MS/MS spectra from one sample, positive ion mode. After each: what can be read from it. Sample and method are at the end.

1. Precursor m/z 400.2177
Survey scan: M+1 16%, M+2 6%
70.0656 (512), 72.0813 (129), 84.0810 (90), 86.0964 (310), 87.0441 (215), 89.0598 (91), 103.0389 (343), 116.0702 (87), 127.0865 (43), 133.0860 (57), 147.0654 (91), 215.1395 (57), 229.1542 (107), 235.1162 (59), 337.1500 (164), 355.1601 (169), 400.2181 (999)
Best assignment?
Ion formula probably C16H34NO10+. A better scan would help confirm this. tR 5.5 min. Energy setting: 30.
Peaks: 400.2181: precursor | 355.1601: C14H27O10+ | 337.1500: C14H25O9+ | 147.0654: C6H11O4+ | 103.0389: C4H7O3+ | 89.0598: C4H9O2+ | 87.0441: C4H7O2+

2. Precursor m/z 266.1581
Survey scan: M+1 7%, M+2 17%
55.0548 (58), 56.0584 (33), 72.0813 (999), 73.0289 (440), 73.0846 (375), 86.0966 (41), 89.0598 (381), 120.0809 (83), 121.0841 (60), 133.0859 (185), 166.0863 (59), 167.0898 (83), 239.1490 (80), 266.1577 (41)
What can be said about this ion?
Likely Valylphenylalanine, CC(C)C(N)C(=O)NC(Cc1ccccc1)C(=O)O or a close isomer (C14H20N2O3, [M+H]+). Likely class: Carboxylic acids and derivatives. The selected precursor is its M+1 isotope peak. tR 5.5 min. Energy setting: 30.

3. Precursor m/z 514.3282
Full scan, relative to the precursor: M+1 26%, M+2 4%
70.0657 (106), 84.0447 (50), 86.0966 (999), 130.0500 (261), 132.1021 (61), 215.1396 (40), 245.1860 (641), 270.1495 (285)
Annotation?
Ranked ion formulas (unconfirmed): C29H44N3O5+ (85% of fragment height). Top candidate: [M+H]+ of C29H43N3O5. Assuming C29H44N3O5+: assigned ions: 270.1495 C17H20NO2+, 245.1860 C12H25N2O3+, 215.1396 C10H19N2O3+, 132.1021 C6H14NO2+, 130.0500 C5H8NO3+, 86.0966 C5H12N+, 84.0447 C4H6NO+, 70.0657 C4H8N+. tR 5.6 min. Energy setting: 30.

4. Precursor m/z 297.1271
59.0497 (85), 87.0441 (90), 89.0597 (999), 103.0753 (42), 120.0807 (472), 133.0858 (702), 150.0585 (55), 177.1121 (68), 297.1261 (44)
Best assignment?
Small ions: 120.0807 C8H10N+, 89.0597 C4H9O2+, 87.0441 C4H7O2+, 59.0497 C3H7O+. The spectrum may be mixed. tR 5.7 min. Energy setting: 30.

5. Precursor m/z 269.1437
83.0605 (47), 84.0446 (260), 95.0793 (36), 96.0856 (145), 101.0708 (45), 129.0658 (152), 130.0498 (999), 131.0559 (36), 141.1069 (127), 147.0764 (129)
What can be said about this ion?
Small ions: 147.0764 C5H11N2O3+, 84.0446 C4H6NO+. tR 5.6 min. Energy setting: 30.

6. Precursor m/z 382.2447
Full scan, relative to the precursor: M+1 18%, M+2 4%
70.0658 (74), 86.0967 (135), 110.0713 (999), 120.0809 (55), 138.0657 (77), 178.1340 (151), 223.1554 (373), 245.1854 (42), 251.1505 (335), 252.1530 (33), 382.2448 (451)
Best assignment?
[M+H]+ of C18H31N5O4; a weak lead is CCC(C)C(NC(=O)C(Cc1cnc[nH]1)NC(=O)C(N)CC(C)C)C(=O)O or something close to it. Likely class: Polypeptides. tR 5.4 min. Energy setting: 30.
Peaks: 382.2448: precursor | 251.1505: C12H19N4O2+ | 245.1854: C12H25N2O3+ | 223.1554: C11H19N4O+ | 178.1340: C10H16N3+ | 138.0657: C6H8N3O+ | 120.0809: C8H10N+ | 110.0713: C5H8N3+ | 86.0967: C5H12N+ | 70.0658: C4H8N+

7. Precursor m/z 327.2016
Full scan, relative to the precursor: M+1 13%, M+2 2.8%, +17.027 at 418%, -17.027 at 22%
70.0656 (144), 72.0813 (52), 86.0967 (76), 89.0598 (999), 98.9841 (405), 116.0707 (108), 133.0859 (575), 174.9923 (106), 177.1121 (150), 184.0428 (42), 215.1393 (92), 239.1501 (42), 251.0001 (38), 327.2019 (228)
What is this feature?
Small ions: 116.0707 C5H10NO2+, 89.0598 C4H9O2+, 86.0967 C5H12N+, 72.0813 C4H10N+, 70.0656 C4H8N+. tR 5.6 min. Energy setting: 30.

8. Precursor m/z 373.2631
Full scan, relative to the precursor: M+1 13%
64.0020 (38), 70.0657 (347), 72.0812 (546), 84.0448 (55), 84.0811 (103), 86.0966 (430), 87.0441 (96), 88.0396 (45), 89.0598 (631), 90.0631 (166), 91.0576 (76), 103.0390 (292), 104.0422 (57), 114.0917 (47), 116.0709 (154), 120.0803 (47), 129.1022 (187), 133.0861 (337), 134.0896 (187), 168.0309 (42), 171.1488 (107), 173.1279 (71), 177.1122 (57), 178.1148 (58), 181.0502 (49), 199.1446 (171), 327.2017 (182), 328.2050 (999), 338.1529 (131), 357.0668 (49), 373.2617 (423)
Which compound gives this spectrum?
Ion formula probably C16H38NO8+. Likely class: Organooxygen compounds. The selected precursor is its M+1 isotope peak. tR 5.4 min. Energy setting: 30.

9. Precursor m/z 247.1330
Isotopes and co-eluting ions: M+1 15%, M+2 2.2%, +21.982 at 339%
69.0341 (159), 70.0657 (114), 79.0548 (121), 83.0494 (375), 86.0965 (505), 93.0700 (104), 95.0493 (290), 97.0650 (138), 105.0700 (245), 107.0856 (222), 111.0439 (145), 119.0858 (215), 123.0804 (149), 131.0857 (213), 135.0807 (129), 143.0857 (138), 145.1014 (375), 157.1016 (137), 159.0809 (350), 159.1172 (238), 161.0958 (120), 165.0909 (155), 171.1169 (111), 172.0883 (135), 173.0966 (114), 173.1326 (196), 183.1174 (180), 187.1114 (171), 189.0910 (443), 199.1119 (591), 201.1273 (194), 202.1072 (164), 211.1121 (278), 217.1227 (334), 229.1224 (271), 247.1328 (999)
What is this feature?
Mass differences fit H2O to 229.1224, CH2O to 217.1227, 2 H2O to 211.1121, C2H2O3 to 173.1326. Small ions: 173.1326 C13H17+, 171.1169 C13H15+, 159.1172 C12H15+, 157.1016 C12H13+, 145.1014 C11H13+, 143.0857 C11H11+, 135.0807 C9H11O+, 131.0857 C10H11+, 123.0804 C8H11O+, 119.0858 C9H11+, 111.0439 C6H7O2+, 107.0856 C8H11+, 105.0700 C8H9+, 97.0650 C6H9O+, 95.0493 C6H7O+, 93.0700 C7H9+, 86.0965 C5H12N+, 83.0494 C5H7O+, 79.0548 C6H7+, 70.0657 C4H8N+, 69.0341 C4H5O+. tR 5.4 min. Energy setting: 30.

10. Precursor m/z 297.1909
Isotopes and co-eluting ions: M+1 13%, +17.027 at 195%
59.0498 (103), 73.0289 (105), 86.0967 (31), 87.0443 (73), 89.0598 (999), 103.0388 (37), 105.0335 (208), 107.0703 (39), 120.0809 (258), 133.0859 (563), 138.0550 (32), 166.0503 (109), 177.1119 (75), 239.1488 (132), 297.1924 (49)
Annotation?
Ranked ion formulas (unconfirmed): C13H29O7+ (66% of fragment height). Top candidate: [M+H]+ of C13H28O7. Assuming C13H29O7+: fragment formulas: 239.1488 C10H23O6+, 177.1119 C8H17O4+, 105.0335 C7H5O+, 89.0598 C4H9O2+, 87.0443 C4H7O2+, 73.0289 C3H5O2+, 59.0498 C3H7O+. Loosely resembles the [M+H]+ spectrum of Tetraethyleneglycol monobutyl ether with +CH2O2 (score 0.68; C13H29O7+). tR 5.6 min. Energy setting: 30.

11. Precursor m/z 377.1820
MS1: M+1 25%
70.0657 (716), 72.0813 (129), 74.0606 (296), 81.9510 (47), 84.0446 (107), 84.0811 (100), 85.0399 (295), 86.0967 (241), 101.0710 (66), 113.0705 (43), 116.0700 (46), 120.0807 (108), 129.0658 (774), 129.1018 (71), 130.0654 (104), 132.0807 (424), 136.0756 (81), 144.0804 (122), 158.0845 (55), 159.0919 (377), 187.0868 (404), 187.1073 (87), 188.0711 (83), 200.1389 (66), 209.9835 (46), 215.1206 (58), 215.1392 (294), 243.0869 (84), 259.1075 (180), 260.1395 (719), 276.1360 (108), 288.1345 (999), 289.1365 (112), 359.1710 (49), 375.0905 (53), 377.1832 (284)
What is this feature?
[M+H]+ of C18H24N4O5; a weak lead is CC(NC(=O)C(Cc1c[nH]c2ccccc12)NC(=O)C(N)C(C)O)C(=O)O or something close to it. tR 5.4 min. Energy setting: 30.
Candidates for C18H24N4O5 [M+H]+, with the chance of each: CC(NC(=O)C(Cc1c[nH]c2ccccc12)NC(=O)C(N)C(C)O)C(=O)O 0.54 | something else 0.46
Peaks: 377.1832: precursor | 359.1710: C18H23N4O4+ | 288.1345: C15H18N3O3+ | 276.1360: C16H20O4+• | 260.1395: C14H18N3O2+ | 259.1075: C14H15N2O3+ | 243.0869: C12H11N4O2+ | 215.1392: C10H19N2O3+ | 200.1389: C9H18N3O2+ | 188.0711: C11H10NO2+ | 187.1073: C8H15N2O3+ | 187.0868: C11H11N2O+ | 159.0919: C10H11N2+ | 144.0804: C10H10N+ | 136.0756: C8H10NO+ | 132.0807: C9H10N+ | 130.0654: C9H8N+ | 129.1018: C6H13N2O+ | 129.0658: C5H9N2O2+ | 120.0807: C8H10N+ | 116.0700: C5H10NO2+ | 113.0705: C5H9N2O+ | 101.0710: C4H9N2O+ | 86.0967: C5H12N+ | 85.0399: C3H5N2O+ | 84.0811: C5H10N+ | 84.0446: C4H6NO+ | 74.0606: C3H8NO+ | 72.0813: C4H10N+ | 70.0657: C4H8N+

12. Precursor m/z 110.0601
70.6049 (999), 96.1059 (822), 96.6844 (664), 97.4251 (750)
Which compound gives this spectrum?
Ion formula C6H8NO+; adduct and structure open. May be an in-source fragment. Much of the strong signal is not assigned to this ion. The spectrum may be mixed. tR 5.6 min. Energy setting: 30.

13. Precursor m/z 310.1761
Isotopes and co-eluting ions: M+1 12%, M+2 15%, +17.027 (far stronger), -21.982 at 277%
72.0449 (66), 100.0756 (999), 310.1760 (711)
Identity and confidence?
Ion formula probably C15H24N3O4+. tR 5.4 min. Energy setting: 30.
Candidates, with the chance of each: 2-amino-4-methoxy-5-(3-morpholin-4-ylpropoxy)benzamide, COc1cc(N)c(C(N)=O)cc1OCCCN1CCOCC1 as [M+H]+ 0.10 | 2-[(2-morpholin-4-ylacetyl)amino]-3-phenylpropanoic acid, O=C(CN1CCOCC1)NC(Cc1ccccc1)C(=O)O as [M+NH4]+ 0.09 | something else 0.81
Peaks: 310.1760: precursor | 100.0756: C5H10NO+ | 72.0449: C3H6NO+

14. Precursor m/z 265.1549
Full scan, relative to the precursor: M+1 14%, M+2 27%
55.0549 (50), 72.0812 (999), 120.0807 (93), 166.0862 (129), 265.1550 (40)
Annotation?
Likely Valylphenylalanine, CC(C)C(N)C(=O)NC(Cc1ccccc1)C(=O)O or a close isomer (C14H20N2O3, [M+H]+). Likely class: Carboxylic acids and derivatives. tR 5.5 min. Energy setting: 30.
Candidates for C14H20N2O3 [M+H]+, with the chance of each: Valylphenylalanine, CC(C)C(N)C(=O)NC(Cc1ccccc1)C(=O)O 0.38 | something else 0.62
Peaks: 265.1550: precursor | 166.0862: C9H12NO2+ | 120.0807: C8H10N+ | 72.0812: C4H10N+ | 55.0549: C4H7+

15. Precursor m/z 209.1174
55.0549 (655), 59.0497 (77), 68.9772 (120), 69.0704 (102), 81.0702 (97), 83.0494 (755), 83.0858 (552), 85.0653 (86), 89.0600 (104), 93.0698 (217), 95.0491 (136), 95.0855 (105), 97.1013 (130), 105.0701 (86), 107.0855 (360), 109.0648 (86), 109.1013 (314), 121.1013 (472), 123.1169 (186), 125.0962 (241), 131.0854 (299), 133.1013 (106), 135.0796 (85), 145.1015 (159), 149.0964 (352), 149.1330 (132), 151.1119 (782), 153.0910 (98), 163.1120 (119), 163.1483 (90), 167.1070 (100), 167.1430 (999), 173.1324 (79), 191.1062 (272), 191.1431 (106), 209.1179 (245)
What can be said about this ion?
Ion formula C12H17O3+; adduct and structure open. The spectrum may be mixed. tR 5.7 min. Energy setting: 30.
Peaks: 209.1179: precursor | 191.1062: C12H15O2+ | 167.1070: C10H15O2+ | 163.1120: C11H15O+ | 153.0910: C9H13O2+ | 151.1119: C10H15O+ | 149.0964: C10H13O+ | 145.1015: C11H13+ | 135.0796: C9H11O+ | 131.0854: C10H11+ | 125.0962: C8H13O+ | 123.1169: C9H15+ | 121.1013: C9H13+ | 109.1013: C8H13+ | 109.0648: C7H9O+ | 107.0855: C8H11+ | 105.0701: C8H9+ | 97.1013: C7H13+ | 95.0855: C7H11+ | 95.0491: C6H7O+ | 93.0698: C7H9+ | 85.0653: C5H9O+ | 83.0858: C6H11+ | 83.0494: C5H7O+ | 81.0702: C6H9+ | 69.0704: C5H9+ | 59.0497: C3H7O+ | 55.0549: C4H7+

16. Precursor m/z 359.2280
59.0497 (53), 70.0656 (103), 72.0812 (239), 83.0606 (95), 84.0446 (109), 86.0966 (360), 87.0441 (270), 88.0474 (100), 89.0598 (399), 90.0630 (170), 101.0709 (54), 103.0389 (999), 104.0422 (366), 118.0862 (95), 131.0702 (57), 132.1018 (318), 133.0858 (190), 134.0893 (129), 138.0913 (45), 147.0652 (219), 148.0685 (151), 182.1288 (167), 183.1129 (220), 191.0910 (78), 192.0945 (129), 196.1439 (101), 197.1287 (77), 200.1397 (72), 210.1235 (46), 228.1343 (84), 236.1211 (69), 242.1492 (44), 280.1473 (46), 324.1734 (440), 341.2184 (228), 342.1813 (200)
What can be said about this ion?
Small ions: 147.0652 C6H11O4+, 132.1018 C6H14NO2+, 131.0702 C6H11O3+, 118.0862 C5H12NO2+, 103.0389 C4H7O3+, 101.0709 C4H9N2O+, 89.0598 C4H9O2+, 87.0441 C4H7O2+, 86.0966 C5H12N+, 84.0446 C4H6NO+, 83.0606 C4H7N2+, 72.0812 C4H10N+, 70.0656 C4H8N+, 59.0497 C3H7O+. The spectrum may be mixed. tR 5.4 min. Energy setting: 30.

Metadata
Acquired on: Thermo Scientific Q Exactive Plus
Repository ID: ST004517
